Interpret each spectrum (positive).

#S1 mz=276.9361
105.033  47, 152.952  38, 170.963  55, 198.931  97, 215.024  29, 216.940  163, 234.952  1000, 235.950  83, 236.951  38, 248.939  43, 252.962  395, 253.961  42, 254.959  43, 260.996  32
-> Likely inorganic or metal-containing ion. (p = 0.80). RT 1.1 min.

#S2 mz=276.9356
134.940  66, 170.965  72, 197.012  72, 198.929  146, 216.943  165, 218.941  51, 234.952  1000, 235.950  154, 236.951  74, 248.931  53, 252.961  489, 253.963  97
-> Likely inorganic or metal-containing ion. (p = 0.80). RT 5.1 min.

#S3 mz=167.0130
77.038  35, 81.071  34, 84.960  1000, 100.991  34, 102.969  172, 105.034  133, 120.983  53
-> Likely inorganic or metal-containing ion. (p = 0.80). RT 5.2 min.

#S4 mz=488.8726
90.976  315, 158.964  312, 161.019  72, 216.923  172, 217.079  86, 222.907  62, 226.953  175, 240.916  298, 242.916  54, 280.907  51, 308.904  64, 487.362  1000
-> Likely inorganic or metal-containing ion. (p = 0.80). RT 9.9 min.

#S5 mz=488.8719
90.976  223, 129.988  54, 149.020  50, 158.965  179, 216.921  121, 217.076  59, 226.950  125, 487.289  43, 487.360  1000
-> Likely inorganic or metal-containing ion. (p = 0.80). RT 11.6 min.

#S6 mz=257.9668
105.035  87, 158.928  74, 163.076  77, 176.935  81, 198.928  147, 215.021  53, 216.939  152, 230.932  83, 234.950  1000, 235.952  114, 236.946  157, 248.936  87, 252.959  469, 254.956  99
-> Likely inorganic or metal-containing ion. (p = 0.80). RT 3.3 min.

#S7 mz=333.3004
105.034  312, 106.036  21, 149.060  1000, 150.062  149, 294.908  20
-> Formula candidates: C19H41O4+ 0.38. RT 6.0 min.

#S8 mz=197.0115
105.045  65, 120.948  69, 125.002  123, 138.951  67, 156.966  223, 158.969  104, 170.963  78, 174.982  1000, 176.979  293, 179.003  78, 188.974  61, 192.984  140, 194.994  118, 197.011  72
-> Likely inorganic or metal-containing ion. (p = 0.80). RT 1.6 min.

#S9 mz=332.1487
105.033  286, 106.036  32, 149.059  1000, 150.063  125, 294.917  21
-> [M+NH4]+ of C18H18O5; probably Diethylene glycol dibenzoate, O=C(OCCOCCOC(=O)c1ccccc1)c1ccccc1 or a near isomer. (p = 0.89). RT 1.9 min.
Structure candidates for C18H18O5 [M+NH4]+, most likely first: Diethylene glycol dibenzoate, O=C(OCCOCCOC(=O)c1ccccc1)c1ccccc1 (48%); not listed (52%)
Peak formulas, by exact mass: 149.059 C9H9O2+; 105.033 C7H5O+

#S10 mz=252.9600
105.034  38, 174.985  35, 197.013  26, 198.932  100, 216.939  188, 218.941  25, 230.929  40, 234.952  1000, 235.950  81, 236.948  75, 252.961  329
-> Likely inorganic or metal-containing ion. (p = 0.80). RT 2.3 min.

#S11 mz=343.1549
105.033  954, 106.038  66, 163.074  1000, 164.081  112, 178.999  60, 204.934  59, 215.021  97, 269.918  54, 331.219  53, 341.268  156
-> [M+H]+ of C20H22O5; probably Di(propylene glycol) dibenzoate, CC(COCC(C)OC(=O)c1ccccc1)OC(=O)c1ccccc1 or a near isomer. Likely class: Benzene and substituted derivatives. (p = 0.82). RT 2.5 min.
Structure candidates for C20H22O5 [M+H]+, most likely first: Di(propylene glycol) dibenzoate, CC(COCC(C)OC(=O)c1ccccc1)OC(=O)c1ccccc1 (46%); 2-(2-benzoyloxypropoxy)propyl benzoate, CC(COC(=O)c1ccccc1)OCC(C)OC(=O)c1ccccc1 (11%); 3-(3-benzoyloxypropoxy)propyl benzoate, O=C(OCCCOCCCOC(=O)c1ccccc1)c1ccccc1 (10%); 2-(1-benzoyloxypropan-2-yloxy)propyl benzoate, CC(COC(=O)c1ccccc1)OC(C)COC(=O)c1ccccc1 (9%); not listed (24%)
Peak formulas, by exact mass: 163.074 C10H11O2+; 105.033 C7H5O+

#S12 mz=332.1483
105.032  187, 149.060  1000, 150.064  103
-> [M+NH4]+ of C18H18O5; probably Diethylene glycol dibenzoate, O=C(OCCOCCOC(=O)c1ccccc1)c1ccccc1 or a near isomer. (p = 0.89). RT 5.1 min.
Structure candidates for C18H18O5 [M+NH4]+, most likely first: Diethylene glycol dibenzoate, O=C(OCCOCCOC(=O)c1ccccc1)c1ccccc1 (49%); not listed (51%)
Peak formulas, by exact mass: 149.060 C9H9O2+; 105.032 C7H5O+

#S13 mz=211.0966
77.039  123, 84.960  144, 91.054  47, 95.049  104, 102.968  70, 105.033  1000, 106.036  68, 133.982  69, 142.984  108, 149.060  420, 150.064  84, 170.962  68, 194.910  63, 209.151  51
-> [M+H]+ of C11H14O4; a weak lead is 2-(2-Hydroxyethoxy)ethyl benzoate, O=C(OCCOCCO)c1ccccc1 or something close to it. Likely class: Benzene and substituted derivatives. (p = 0.52). RT 5.3 min.
Structure candidates for C11H14O4 [M+H]+, most likely first: 2-(2-Hydroxyethoxy)ethyl benzoate, O=C(OCCOCCO)c1ccccc1 (43%); not listed (57%)
Peak formulas, by exact mass: 149.060 C9H9O2+ (loss of C2H6O2); 105.033 C7H5O+; 95.049 C6H7O+; 91.054 C7H7+; 77.039 C6H5+

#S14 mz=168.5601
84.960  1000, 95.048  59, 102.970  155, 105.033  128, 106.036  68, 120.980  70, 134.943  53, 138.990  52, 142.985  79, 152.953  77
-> Likely inorganic or metal-containing ion. (p = 0.80). RT 1.0 min.

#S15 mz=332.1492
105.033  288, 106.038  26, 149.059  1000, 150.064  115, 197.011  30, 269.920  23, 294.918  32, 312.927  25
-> [M+NH4]+ of C18H18O5; probably Diethylene glycol dibenzoate, O=C(OCCOCCOC(=O)c1ccccc1)c1ccccc1 or a near isomer. (p = 0.88). RT 3.5 min.
Structure candidates for C18H18O5 [M+NH4]+, most likely first: Diethylene glycol dibenzoate, O=C(OCCOCCOC(=O)c1ccccc1)c1ccccc1 (48%); not listed (52%)
Peak formulas, by exact mass: 149.059 C9H9O2+; 105.033 C7H5O+

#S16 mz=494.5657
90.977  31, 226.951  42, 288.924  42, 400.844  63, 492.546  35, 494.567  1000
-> Ion formula probably C34H72N+. RT 8.6 min.

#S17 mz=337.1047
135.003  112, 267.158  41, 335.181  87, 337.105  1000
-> Ion formula probably C18H18NaO5+. RT 11.7 min.

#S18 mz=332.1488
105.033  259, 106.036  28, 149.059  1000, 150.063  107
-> [M+NH4]+ of C18H18O5; probably Diethylene glycol dibenzoate, O=C(OCCOCCOC(=O)c1ccccc1)c1ccccc1 or a near isomer. (p = 0.89). RT 0.2 min.
Structure candidates for C18H18O5 [M+NH4]+, most likely first: Diethylene glycol dibenzoate, O=C(OCCOCCOC(=O)c1ccccc1)c1ccccc1 (49%); not listed (51%)
Peak formulas, by exact mass: 149.059 C9H9O2+; 105.033 C7H5O+

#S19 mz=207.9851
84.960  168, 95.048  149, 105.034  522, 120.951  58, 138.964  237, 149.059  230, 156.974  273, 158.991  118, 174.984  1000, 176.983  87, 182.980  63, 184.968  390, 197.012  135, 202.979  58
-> Likely inorganic or metal-containing ion. (p = 0.80). RT 0.2 min.

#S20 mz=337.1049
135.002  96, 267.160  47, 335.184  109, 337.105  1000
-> Ion formula probably C18H18NaO5+. RT 11.2 min.

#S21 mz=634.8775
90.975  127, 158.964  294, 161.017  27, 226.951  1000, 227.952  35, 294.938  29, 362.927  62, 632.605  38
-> Likely inorganic or metal-containing ion. (p = 0.80). RT 10.3 min.

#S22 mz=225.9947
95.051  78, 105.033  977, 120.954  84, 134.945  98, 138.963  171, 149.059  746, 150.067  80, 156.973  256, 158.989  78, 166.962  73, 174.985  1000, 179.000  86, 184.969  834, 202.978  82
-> Likely metal adduct ion. (p = 0.58). RT 1.0 min.

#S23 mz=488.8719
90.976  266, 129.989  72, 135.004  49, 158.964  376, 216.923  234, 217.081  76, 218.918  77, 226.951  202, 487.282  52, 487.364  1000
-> Likely inorganic or metal-containing ion. (p = 0.80). RT 11.1 min.

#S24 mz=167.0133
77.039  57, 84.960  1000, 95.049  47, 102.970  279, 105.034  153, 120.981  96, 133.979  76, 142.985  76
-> Likely inorganic or metal-containing ion. (p = 0.80). RT 5.7 min.

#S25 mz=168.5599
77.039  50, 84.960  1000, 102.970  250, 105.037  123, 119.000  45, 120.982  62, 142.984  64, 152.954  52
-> Likely inorganic or metal-containing ion. (p = 0.80). RT 3.2 min.

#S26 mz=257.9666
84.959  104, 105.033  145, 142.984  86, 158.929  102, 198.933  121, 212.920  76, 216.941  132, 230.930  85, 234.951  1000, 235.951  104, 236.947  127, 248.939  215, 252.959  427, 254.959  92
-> Likely inorganic or metal-containing ion. (p = 0.80). RT 1.7 min.

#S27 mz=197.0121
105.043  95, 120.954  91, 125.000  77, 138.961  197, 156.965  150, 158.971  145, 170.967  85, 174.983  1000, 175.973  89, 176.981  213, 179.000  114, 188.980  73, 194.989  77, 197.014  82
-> Likely inorganic or metal-containing ion. (p = 0.80). RT 0.4 min.

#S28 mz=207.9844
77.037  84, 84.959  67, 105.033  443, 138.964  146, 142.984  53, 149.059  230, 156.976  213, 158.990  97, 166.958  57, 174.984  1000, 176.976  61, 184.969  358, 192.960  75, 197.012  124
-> Likely inorganic or metal-containing ion. (p = 0.80). RT 1.8 min.

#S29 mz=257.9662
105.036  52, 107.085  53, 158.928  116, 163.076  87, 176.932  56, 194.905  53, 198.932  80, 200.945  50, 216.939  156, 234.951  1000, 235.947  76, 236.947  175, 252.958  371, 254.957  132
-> Likely inorganic or metal-containing ion. (p = 0.80). RT 3.8 min.

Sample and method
Mass spectrometer: impact
This injection: run type: blank; method: C18 reverse phase, positive ESI, Bruker Maxis Impact
Title: SEED Grants - - Fecal
